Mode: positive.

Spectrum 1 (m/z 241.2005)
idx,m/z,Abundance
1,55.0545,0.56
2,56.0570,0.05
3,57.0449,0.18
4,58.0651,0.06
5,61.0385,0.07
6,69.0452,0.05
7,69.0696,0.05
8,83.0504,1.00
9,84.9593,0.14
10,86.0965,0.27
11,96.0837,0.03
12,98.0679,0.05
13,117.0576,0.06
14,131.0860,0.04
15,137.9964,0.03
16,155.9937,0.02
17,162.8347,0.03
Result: Tentative composition C12H25N4O+. Estimated probability 0.68. Eluted at 59 s.
Assigned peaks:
55.0545 C4H7+
57.0449 C2H5N2+
58.0651 C3H8N+
69.0452 C3H5N2+
69.0696 C5H9+
83.0504 C5H7O+
86.0965 C5H12N+
131.0860 C10H11+

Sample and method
Study organism: Marine sponges, algae and tunicates
Study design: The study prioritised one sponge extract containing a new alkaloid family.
Sample metadata: method: UPLC-QTOF MS/MS, Agilent 6545; material: marine sponge n-BuOH extract; extract: n-BuOH partition of EtOH extract
Title: Marine Specimens Lab
